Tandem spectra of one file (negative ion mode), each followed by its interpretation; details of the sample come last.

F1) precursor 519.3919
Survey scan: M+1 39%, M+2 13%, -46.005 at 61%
457.3526 7 C26H49O6- (loss of C2H6O2)
473.3625 9
473.3842 100 C27H53O6- (loss of CH2O2)
474.3885 54
475.3906 9
Identity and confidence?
Ion formula C28H55O8-; adduct and structure open. A better scan would help confirm this. Elutes at 10.2 min.

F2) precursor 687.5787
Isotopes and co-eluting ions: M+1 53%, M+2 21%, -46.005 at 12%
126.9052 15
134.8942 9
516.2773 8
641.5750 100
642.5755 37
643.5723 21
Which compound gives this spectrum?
Likely inorganic or metal-containing ion. Elutes at 10.2 min.

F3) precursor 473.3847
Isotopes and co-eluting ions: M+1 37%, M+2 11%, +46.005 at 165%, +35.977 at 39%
219.0875 8 C9H15O6-
329.2944 6
387.2771 8
457.3547 7 C26H49O6- (loss of CH4)
473.3869 100 C27H53O6- precursor
What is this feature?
Ion formula probably C27H53O6-. This ion alone may not settle the call. Elutes at 10.2 min.

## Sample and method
Sample origin: Asparagopsis taxiformis
Acquired on: Bruker timsTOF
Preparation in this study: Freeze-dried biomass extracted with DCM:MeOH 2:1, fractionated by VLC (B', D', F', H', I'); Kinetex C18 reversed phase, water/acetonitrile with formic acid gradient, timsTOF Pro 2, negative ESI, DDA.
Study design: Seasonal survey of the red alga Asparagopsis taxiformis at Mediterranean sites, linking metabolite profiles to season and seawater temperature. Extracts of gametophytes were separated into crude and vacuum liquid chromatography fractions and profiled by LC-MS/MS.
Sample metadata: material: gametophyte thalli; sampling year: 2022; time: Winter; temp: 21
Title: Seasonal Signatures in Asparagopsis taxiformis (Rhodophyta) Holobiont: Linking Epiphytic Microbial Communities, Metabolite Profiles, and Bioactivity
